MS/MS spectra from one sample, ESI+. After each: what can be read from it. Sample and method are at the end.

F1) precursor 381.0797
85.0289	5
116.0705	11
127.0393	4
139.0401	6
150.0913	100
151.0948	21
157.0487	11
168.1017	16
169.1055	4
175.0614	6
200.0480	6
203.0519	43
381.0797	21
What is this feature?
Ion formula C15H18NaO10+; adduct and structure open. A better scan would help confirm this. Much of the strong signal is not assigned to this ion. Eluted at 17 s.

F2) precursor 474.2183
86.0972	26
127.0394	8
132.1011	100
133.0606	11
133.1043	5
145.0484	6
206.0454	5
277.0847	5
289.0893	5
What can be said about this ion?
Best ion formula, uncertain: C18H36NO13+. This ion alone may not settle the call. Eluted at 24 s.
Annotated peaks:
- 86.0972: C5H12N+
- 127.0394: C6H7O3+
- 132.1011: C6H14NO2+
- 206.0454: C10H8NO4+

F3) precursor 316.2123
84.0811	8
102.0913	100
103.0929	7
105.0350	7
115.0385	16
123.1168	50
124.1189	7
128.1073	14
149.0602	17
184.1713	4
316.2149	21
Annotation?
C16H30NO5+; most likely C16H29NO5 as [M+H]+. No structure assigned. Likely class: Fatty Acyls. Eluted at 163 s.
Annotated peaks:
- 84.0811: C5H10N+
- 102.0913: C5H12NO+
- 115.0385: C5H7O3+
- 123.1168: C9H15+
- 128.1073: C7H14NO+
- 149.0602: C9H9O2+
- 316.2149: C16H30NO5+ (precursor)
Structure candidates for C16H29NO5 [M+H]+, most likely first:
- COC(=O)CCC(=O)OCCN1C(C)(C)CC(O)CC1(C)C (11%)
- CC1(C)CC(OC(=O)CCCC(=O)O)CC(C)(C)N1CCO (in silico) (3%)
- COC(=O)CCC(=O)OC1CC(C)(C)N(CCO)C(C)(C)C1 (in silico) (3%)
- not listed (83%)

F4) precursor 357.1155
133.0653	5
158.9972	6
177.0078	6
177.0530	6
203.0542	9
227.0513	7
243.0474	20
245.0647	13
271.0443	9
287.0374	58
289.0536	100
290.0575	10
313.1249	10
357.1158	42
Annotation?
C14H22NaO9+; most likely C14H22O9 as [M+Na]+. No structure assigned. Eluted at 191 s.
Annotated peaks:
- 133.0653: C9H9O+
- 177.0530: C8H10NaO3+
- 203.0542: C8H11O6+
- 243.0474: C8H12NaO7+
- 245.0647: C10H13O7+
- 287.0374: C9H12NaO9+
- 289.0536: C9H14NaO9+
- 313.1249: C13H22NaO7+
- 357.1158: C14H22NaO9+ (precursor)
Structure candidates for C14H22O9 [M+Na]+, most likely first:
- C=CC(C)(C)OC1OC(COC(=O)CC(=O)O)C(O)C(O)C1O (in silico) (9%)
- CC(C)=CCOC1OC(COC(=O)CC(=O)O)C(O)C(O)C1O (in silico) (3%)
- not listed (88%)

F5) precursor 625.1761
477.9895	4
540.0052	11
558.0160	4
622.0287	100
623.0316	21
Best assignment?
Ion formula C28H33O16+; adduct and structure open. Much of the strong signal is not assigned to this ion. Eluted at 209 s.

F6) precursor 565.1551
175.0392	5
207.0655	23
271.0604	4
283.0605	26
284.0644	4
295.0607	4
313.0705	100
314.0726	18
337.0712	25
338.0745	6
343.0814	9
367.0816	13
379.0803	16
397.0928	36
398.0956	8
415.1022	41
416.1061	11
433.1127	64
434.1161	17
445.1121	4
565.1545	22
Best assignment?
[M+H]+ of C26H28O14; a weak lead is O=c1cc(-c2ccc(O)cc2)oc2c(C3OC(CO)C(O)C(O)C3OC3OC(CO)C(O)C3O)c(O)cc(O)c12 or something close to it. Likely class: Flavonoids. Eluted at 225 s.
Annotated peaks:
- 175.0392: C10H7O3+
- 207.0655: C11H11O4+
- 271.0604: C15H11O5+
- 283.0605: C16H11O5+
- 295.0607: C17H11O5+
- 313.0705: C17H13O6+
- 337.0712: C19H13O6+
- 343.0814: C18H15O7+
- 367.0816: C20H15O7+
- 397.0928: C21H17O8+
- 415.1022: C21H19O9+
- 433.1127: C21H21O10+
- 445.1121: C22H21O10+
- 565.1545: C26H29O14+ (precursor)
Structure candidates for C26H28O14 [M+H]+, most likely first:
- Isovitexin 2''-O-arabinoside, O=c1cc(-c2ccc(O)cc2)oc2cc(O)c(C3OC(CO)C(O)C(O)C3OC3OCC(O)C(O)C3O)c(O)c12 (10%)
- O=c1cc(-c2ccc(O)cc2)oc2c(C3OC(CO)C(O)C(O)C3OC3OCC(O)C(O)C3O)c(O)cc(O)c12 (6%)
- O=c1cc(-c2ccc(O)cc2)oc2c(C3OC(CO)C(O)C(O)C3OC3OC(CO)C(O)C3O)c(O)cc(O)c12 (4%)
- not listed (80%)

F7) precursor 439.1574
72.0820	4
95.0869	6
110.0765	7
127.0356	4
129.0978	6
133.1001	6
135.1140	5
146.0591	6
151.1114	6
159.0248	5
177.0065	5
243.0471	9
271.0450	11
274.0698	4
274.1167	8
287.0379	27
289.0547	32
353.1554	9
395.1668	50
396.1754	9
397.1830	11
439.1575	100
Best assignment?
C19H28NaO10+; most likely C19H28O10 as [M+Na]+. No structure assigned. A better scan would help confirm this. Eluted at 233 s.
Annotated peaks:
- 127.0356: C4H8NaO3+
- 133.1001: C10H13+
- 151.1114: C10H15O+
- 243.0471: C8H12NaO7+
- 271.0450: C11H11O8+
- 274.1167: C14H19NaO4+•
- 287.0379: C9H12NaO9+
- 289.0547: C11H13O9+
- 353.1554: C16H26NaO7+
- 395.1668: C18H28NaO8+
- 439.1575: C19H28NaO10+ (precursor)

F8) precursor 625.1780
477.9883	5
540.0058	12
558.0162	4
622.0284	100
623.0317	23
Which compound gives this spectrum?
Ion formula C28H33O16+; adduct and structure open. Much of the strong signal is not assigned to this ion. Eluted at 243 s.

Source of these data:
Source given for the study: food metagenome
Instrument: maXis
Sample: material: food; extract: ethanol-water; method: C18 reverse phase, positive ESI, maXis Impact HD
Dataset: GFOP - Food - Plate1-26;28
Tags: Food, Global FoodOmics, GFOP, Beverage
Repository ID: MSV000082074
